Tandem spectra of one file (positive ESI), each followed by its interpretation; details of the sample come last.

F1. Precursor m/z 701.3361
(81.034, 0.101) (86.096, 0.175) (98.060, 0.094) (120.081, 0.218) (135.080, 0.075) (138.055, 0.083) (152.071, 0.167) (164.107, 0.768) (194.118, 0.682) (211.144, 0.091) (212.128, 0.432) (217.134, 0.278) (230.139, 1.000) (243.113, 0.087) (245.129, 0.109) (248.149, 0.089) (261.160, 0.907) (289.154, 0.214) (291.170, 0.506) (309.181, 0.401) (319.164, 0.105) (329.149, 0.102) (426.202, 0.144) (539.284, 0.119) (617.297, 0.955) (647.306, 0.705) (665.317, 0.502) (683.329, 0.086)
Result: Losses from the precursor: 2 H2O to 665.317, 3 H2O to 647.306, C6H10O5 to 539.284. Low-mass fragments fit 138.055 C7H8NO2+, 120.081 C8H10N+, 86.096 C5H12N+. No confident formula. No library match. Eluted at 162 s.

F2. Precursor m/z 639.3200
(86.096, 0.461)[C5H12N+] (116.071, 0.269)[C5H10NO2+] (183.149, 0.694)[C10H19N2O+] (185.092, 0.170)[C8H13N2O3+] (199.181, 0.109)[C11H23N2O+] (201.123, 0.117)[C9H17N2O3+] (203.103, 0.537)[C8H15N2O4+] (211.144, 0.498)[C11H19N2O2+] (213.124, 0.092)[C10H17N2O3+] (227.177, 0.130)[C12H23N2O2+] (263.139, 1.000)[C14H19N2O3+] (265.155, 0.128)[C14H21N2O3+] (267.168, 0.078) (280.165, 0.137)[C14H22N3O3+] (293.150, 0.086)[C15H21N2O4+] (295.165, 0.113)[C15H23N2O4+] (298.176, 0.493)[C14H24N3O4+] (313.174, 0.123)[C15H25N2O5+] (323.160, 0.120)[C16H23N2O5+] (324.228, 0.121)[C17H30N3O3+] (331.187, 0.085)[C15H27N2O6+] (364.221, 0.114)[C19H30N3O4+] (395.229, 0.111) (413.240, 0.526) (418.231, 0.092) (477.304, 0.132) (519.314, 0.199) (603.336, 0.081)
Result: Likely formula C30H46N4O11 ([M+H]+, ion C30H47N4O11+). A better scan would help confirm this. Estimated probability 0.73. Eluted at 161 s.
Ranked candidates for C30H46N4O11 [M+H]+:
  CC(C)CC(NC(=O)C(NCC(=O)C(O)C(O)C(O)CO)C(C)O)C(=O)NC(Cc1ccccc1)C(=O)N1CCCC1C(=O)O (in silico) (13%)
  none of these (87%)

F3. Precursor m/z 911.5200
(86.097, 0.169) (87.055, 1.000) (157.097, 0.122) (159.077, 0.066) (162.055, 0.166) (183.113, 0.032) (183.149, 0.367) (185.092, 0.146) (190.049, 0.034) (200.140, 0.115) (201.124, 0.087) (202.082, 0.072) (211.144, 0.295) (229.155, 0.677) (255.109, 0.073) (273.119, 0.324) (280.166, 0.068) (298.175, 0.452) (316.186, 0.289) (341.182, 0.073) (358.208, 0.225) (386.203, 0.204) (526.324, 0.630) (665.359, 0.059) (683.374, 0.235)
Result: Low-mass fragments fit 87.055 C3H7N2O+, 86.097 C5H12N+. No confident formula. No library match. Eluted at 169 s.

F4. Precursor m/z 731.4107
(86.096, 0.280)[C5H12N+] (87.055, 0.112)[C3H7N2O+] (101.071, 0.107)[C4H9N2O+] (120.081, 0.602)[C8H10N+] (132.077, 0.182)[C4H10N3O2+] (183.149, 0.427)[C10H19N2O+] (197.128, 0.087)[C10H17N2O2+] (209.056, 0.083) (211.144, 0.373)[C11H19N2O2+] (217.134, 0.517)[C13H17N2O+] (226.082, 0.151) (242.150, 0.190)[C11H20N3O3+] (243.109, 0.210) (243.134, 0.115) (245.128, 0.365)[C14H17N2O2+] (262.118, 0.130)[C13H16N3O3+] (339.165, 0.122) (340.203, 0.118)[C20H26N3O2+] (358.212, 0.093)[C20H28N3O3+] (359.171, 0.304) (374.205, 0.081) (472.255, 0.195) (487.229, 0.122) (489.280, 0.094) (600.314, 0.171) (618.326, 0.193) (714.380, 0.091)[C35H52N7O9+] (731.409, 1.000)[C35H55N8O9+ (precursor)]
Result: Likely formula C35H54N8O9 ([M+H]+, ion C35H55N8O9+). Likely class: Polypeptides. Estimated probability 0.85. Eluted at 169 s.
Ranked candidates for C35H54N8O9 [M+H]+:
  CC(C)CC(N)C(=O)N1CCCC1C(=O)NC(Cc1ccccc1)C(=O)NC(CC(N)=O)C(=O)NC(CCC(N)=O)C(=O)NC(CC(C)C)C(=O)O (16%)
  none of these (84%)

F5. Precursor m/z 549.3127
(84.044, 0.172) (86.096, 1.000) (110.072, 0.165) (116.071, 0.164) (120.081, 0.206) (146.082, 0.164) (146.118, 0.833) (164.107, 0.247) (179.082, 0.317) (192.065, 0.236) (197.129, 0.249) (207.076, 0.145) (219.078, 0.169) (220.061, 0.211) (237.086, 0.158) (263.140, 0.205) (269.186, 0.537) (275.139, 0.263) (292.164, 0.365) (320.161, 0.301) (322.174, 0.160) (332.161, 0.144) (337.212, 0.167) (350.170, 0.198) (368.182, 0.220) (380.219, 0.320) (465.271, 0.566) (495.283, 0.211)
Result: Losses from the precursor: 3 H2O to 495.283. Low-mass fragments fit 146.082 C6H12NO3+, 120.081 C8H10N+, 116.071 C5H10NO2+, 86.096 C5H12N+, 84.044 C4H6NO+. No confident formula. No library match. Eluted at 161 s.

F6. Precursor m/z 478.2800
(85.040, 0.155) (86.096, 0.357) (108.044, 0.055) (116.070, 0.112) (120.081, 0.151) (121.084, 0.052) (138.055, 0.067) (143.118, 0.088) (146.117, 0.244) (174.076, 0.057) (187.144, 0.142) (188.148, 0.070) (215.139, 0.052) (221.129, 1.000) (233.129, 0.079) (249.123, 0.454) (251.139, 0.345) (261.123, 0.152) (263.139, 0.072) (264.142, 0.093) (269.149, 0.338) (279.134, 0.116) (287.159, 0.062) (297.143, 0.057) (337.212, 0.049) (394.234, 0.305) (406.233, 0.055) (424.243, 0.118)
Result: Low-mass fragments fit 120.081 C8H10N+, 116.070 C5H10NO2+, 86.096 C5H12N+, 85.040 C3H5N2O+. No confident formula. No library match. Eluted at 161 s.

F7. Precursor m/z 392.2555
(86.097, 1.000)[C5H12N+] (120.081, 0.093)[C8H10N+] (166.086, 0.041)[C9H12NO2+] (199.180, 0.547)[C11H23N2O+] (227.176, 0.157)[C12H23N2O2+] (233.165, 0.038) (279.170, 0.044)[C15H23N2O3+]
Result: [M+H]+ of C21H33N3O4; a weak lead is Leu-Leu-Phe, CC(C)CC(N)C(=O)NC(CC(C)C)C(=O)NC(Cc1ccccc1)C(=O)O or something close to it. Likely class: Polypeptides. Estimated probability 0.52. Eluted at 170 s.
Ranked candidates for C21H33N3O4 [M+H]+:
  Leu-Leu-Phe, CC(C)CC(N)C(=O)NC(CC(C)C)C(=O)NC(Cc1ccccc1)C(=O)O (21%)
  Ile-Leu-Phe, CCC(C)C(N)C(=O)NC(CC(C)C)C(=O)NC(Cc1ccccc1)C(=O)O (5%)
  Leu-Ile-Phe, CCC(C)C(NC(=O)C(N)CC(C)C)C(=O)NC(Cc1ccccc1)C(=O)O (5%)
  Ile-Ile-Phe, CCC(C)C(N)C(=O)NC(C(=O)NC(Cc1ccccc1)C(=O)O)C(C)CC (4%)
  none of these (65%)

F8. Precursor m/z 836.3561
(117.033, 0.034) (145.028, 0.226)[C9H5O2+] (177.055, 1.000)[C10H9O3+] (233.129, 0.064)[C13H17N2O2+] (234.112, 0.314)[C13H16NO3+] (248.128, 0.032) (304.202, 0.065)[C17H26N3O2+] (305.187, 0.041)[C17H25N2O3+] (322.212, 0.141)[C17H28N3O3+] (498.260, 0.127)[C27H36N3O6+] (660.315, 0.056) (836.358, 0.217)[C43H54N3O14+ (precursor)]
Result: Likely formula C43H53N3O14 ([M+H]+, ion C43H54N3O14+). Estimated probability 0.80. Eluted at 167 s.

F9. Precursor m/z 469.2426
(86.097, 0.050)[C5H12N+] (120.081, 0.017) (138.053, 0.094)[C5H9NNaO2+] (177.054, 0.018) (204.102, 0.015) (225.121, 0.240)[C9H18N2NaO3+] (285.120, 0.024) (322.173, 0.455)[C14H25N3NaO4+] (469.242, 1.000)[C23H34N4NaO5+ (precursor)]
Result: Likely formula C23H34N4O5 ([M+Na]+, ion C23H34N4NaO5+). Likely class: Polypeptides. Estimated probability 0.82. Eluted at 164 s.

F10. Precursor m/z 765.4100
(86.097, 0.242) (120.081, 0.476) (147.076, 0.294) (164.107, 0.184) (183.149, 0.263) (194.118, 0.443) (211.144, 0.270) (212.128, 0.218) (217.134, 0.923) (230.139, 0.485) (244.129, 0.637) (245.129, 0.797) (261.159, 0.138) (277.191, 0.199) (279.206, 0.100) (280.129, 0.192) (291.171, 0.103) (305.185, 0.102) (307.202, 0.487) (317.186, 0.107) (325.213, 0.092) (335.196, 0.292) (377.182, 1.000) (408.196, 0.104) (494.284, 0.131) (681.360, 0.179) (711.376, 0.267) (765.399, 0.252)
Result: Losses from the precursor: 3 H2O to 711.376. Low-mass fragments fit 147.076 C5H11N2O3+, 120.081 C8H10N+, 86.097 C5H12N+. No confident formula. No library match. Eluted at 159 s.

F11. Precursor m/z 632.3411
(83.060, 0.058)[C4H7N2+] (84.044, 0.208)[C4H6NO+] (86.097, 0.519)[C5H12N+] (101.071, 0.209)[C4H9N2O+] (128.082, 0.229)[C5H10N3O+] (129.066, 0.264)[C5H9N2O2+] (146.092, 0.268)[C5H12N3O2+] (183.149, 0.041)[C10H19N2O+] (195.076, 0.049)[C9H11N2O3+] (211.119, 0.209) (211.144, 0.042)[C11H19N2O2+] (212.103, 0.097)[C9H14N3O3+] (217.135, 0.030) (222.088, 0.079)[C10H12N3O3+] (223.072, 0.079) (238.106, 0.031) (239.114, 0.647) (240.098, 0.503) (257.124, 0.517) (263.139, 1.000)[C14H19N2O3+] (307.175, 0.039) (325.187, 0.076) (352.198, 0.338) (353.182, 0.178)[C16H25N4O5+] (370.209, 0.487)[C16H28N5O5+] (376.223, 0.144) (614.330, 0.155)[C30H44N7O7+]
Result: Likely formula C30H45N7O8 ([M+H]+, ion C30H46N7O8+). Likely class: Polypeptides. Estimated probability 0.83. Eluted at 160 s.

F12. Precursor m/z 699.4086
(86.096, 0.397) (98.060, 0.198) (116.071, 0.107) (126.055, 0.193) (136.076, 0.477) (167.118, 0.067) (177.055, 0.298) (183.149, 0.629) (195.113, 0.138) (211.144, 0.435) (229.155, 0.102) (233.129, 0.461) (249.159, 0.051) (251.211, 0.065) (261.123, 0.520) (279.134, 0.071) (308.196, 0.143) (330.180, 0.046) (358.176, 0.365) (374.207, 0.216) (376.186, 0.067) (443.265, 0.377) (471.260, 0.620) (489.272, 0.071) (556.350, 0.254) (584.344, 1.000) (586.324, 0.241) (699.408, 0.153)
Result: Low-mass fragments fit 116.071 C5H10NO2+, 86.096 C5H12N+. No confident formula. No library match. Eluted at 169 s.

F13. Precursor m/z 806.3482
(117.033, 0.033) (119.049, 0.057)[C8H7O+] (145.028, 0.249)[C9H5O2+] (147.044, 0.601)[C9H7O2+] (175.039, 0.054)[C10H7O3+] (177.055, 1.000)[C10H9O3+] (203.118, 0.086)[C12H15N2O+] (204.102, 0.559)[C12H14NO2+] (207.065, 0.171)[C11H11O4+] (221.129, 0.039) (234.112, 0.067)[C13H16NO3+] (263.139, 0.030) (274.192, 0.081)[C16H24N3O+] (275.174, 0.072)[C16H23N2O2+] (292.202, 0.164)[C16H26N3O2+] (322.213, 0.055)[C17H28N3O3+] (468.249, 0.164)[C26H34N3O5+] (660.311, 0.056)[C33H46N3O11+] (806.350, 0.447)[C42H52N3O13+ (precursor)]
Result: Likely formula C42H51N3O13 ([M+H]+, ion C42H52N3O13+). A better scan would help confirm this. Estimated probability 0.84. Eluted at 165 s.

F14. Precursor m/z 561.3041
(75.055, 0.087)[C2H7N2O+] (84.044, 0.033) (86.096, 0.173)[C5H12N+] (116.071, 0.074)[C5H10NO2+] (120.081, 0.172)[C8H10N+] (129.066, 0.040)[C5H9N2O2+] (141.066, 0.044)[C6H9N2O2+] (168.077, 0.039) (169.061, 0.172)[C7H9N2O3+] (169.097, 0.046)[C8H13N2O2+] (180.102, 0.034) (183.149, 0.044)[C10H19N2O+] (186.087, 0.417)[C7H12N3O3+] (195.076, 0.077)[C9H11N2O3+] (211.144, 0.032) (212.103, 0.217)[C9H14N3O3+] (224.103, 0.048)[C10H14N3O3+] (263.139, 1.000)[C14H19N2O3+] (264.142, 0.059) (265.129, 0.034) (266.114, 0.077)[C12H16N3O4+] (283.140, 0.121)[C12H19N4O4+] (299.171, 0.140)[C13H23N4O4+] (333.159, 0.041) (376.223, 0.085)[C20H30N3O4+] (382.208, 0.032) (446.243, 0.042)
Result: Likely formula C27H40N6O7 ([M+H]+, ion C27H41N6O7+). Estimated probability 0.79. Eluted at 162 s.

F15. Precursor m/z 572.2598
(86.096, 0.369)[C5H12N+] (91.054, 0.087)[C7H7+] (116.071, 0.043)[C5H10NO2+] (118.086, 0.046)[C5H12NO2+] (120.081, 0.170)[C8H10N+] (132.081, 0.050)[C9H10N+] (144.081, 0.050)[C10H10N+] (171.081, 0.100)[C12H11O+] (198.091, 0.489)[C13H12NO+] (199.181, 0.048)[C11H23N2O+] (210.091, 0.137)[C14H12NO+] (215.139, 0.155)[C10H19N2O3+] (227.175, 0.105)[C12H23N2O2+] (228.102, 0.306)[C14H14NO2+] (246.112, 0.152)[C14H16NO3+] (263.139, 0.379)[C14H19N2O3+] (264.123, 0.526)[C14H18NO4+] (295.144, 0.431)[C18H19N2O2+] (312.192, 0.145)[C15H26N3O4+] (323.140, 0.043)[C19H19N2O3+] (325.155, 0.144)[C19H21N2O3+] (341.150, 0.049)[C19H21N2O4+] (343.166, 0.292)[C19H23N2O4+] (410.207, 0.081)[C23H28N3O4+] (488.219, 1.000)[C28H30N3O5+] (518.229, 0.277)[C29H32N3O6+] (536.239, 0.735)[C29H34N3O7+] (554.250, 0.130)[C29H36N3O8+]
Result: Likely formula C29H37N3O9 ([M+H]+, ion C29H38N3O9+). Estimated probability 0.82. Eluted at 168 s.

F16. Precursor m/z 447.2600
(84.044, 0.079)[C4H6NO+] (86.096, 0.288)[C5H12N+] (87.055, 0.044)[C3H7N2O+] (101.071, 0.037) (116.071, 0.063)[C5H10NO2+] (120.081, 0.206)[C8H10N+] (133.061, 0.101)[C4H9N2O3+] (157.133, 0.112)[C8H17N2O+] (177.055, 0.035) (185.128, 0.051)[C9H17N2O2+] (197.129, 0.032) (217.134, 0.037) (263.139, 1.000)[C14H19N2O3+] (447.258, 0.037)[C23H35N4O5+ (precursor)]
Result: Likely formula C23H34N4O5 ([M+H]+, ion C23H35N4O5+). Likely class: Polypeptides. A better scan would help confirm this. Estimated probability 0.87. Eluted at 166 s.

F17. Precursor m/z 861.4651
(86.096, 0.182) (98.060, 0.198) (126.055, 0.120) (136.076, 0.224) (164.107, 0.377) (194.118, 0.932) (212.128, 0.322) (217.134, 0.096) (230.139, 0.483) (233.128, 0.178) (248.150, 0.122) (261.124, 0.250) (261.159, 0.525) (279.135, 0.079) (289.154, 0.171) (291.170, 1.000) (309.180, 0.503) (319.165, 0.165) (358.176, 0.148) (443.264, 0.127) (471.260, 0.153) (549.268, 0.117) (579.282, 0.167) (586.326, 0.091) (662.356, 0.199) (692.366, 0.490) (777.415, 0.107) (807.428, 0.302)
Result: Low-mass fragments fit 86.096 C5H12N+. No confident formula. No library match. Eluted at 165 s.

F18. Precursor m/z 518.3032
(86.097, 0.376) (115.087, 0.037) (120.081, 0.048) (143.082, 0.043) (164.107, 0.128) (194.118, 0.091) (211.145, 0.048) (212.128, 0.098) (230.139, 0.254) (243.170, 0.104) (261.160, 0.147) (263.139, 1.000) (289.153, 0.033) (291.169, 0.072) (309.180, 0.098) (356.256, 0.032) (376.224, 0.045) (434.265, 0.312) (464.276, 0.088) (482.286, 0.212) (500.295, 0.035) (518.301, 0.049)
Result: Low-mass fragments fit 86.097 C5H12N+. Formula candidates: C28H44N3O4S+ (score 0.27, explains 97%). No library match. Eluted at 167 s.

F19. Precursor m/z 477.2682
(86.097, 0.109)[C5H12N+] (101.071, 0.049)[C4H9N2O+] (116.071, 0.031) (120.081, 0.052)[C8H10N+] (138.053, 0.094) (154.084, 0.031) (187.144, 0.226)[C9H19N2O2+] (215.139, 0.035) (251.136, 0.042) (263.139, 1.000)[C14H19N2O3+] (267.168, 0.218) (315.167, 0.150)[C13H23N4O5+] (357.179, 0.151) (364.221, 0.451)[C19H30N3O4+] (380.252, 0.063)
Result: Likely formula C24H36N4O6 ([M+H]+, ion C24H37N4O6+). Estimated probability 0.89. Eluted at 164 s.
Ranked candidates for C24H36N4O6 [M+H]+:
  CCC(C)C(NC(=O)C(N)C(C)O)C(=O)N1CCCC1C(=O)NC(Cc1ccccc1)C(=O)O (in silico) (12%)
  CC(C)CC(NC(=O)C(N)C(C)O)C(=O)N1CCCC1C(=O)NC(Cc1ccccc1)C(=O)O (in silico) (7%)
  none of these (81%)

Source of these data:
Organism or sample type: Zea mays, Bacillus subtilis
Acquired on: Q-Exactive
Preparation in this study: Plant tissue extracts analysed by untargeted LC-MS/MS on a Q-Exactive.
Run details: material: seed; time: time point T4
Dataset: Corn Time Laps II
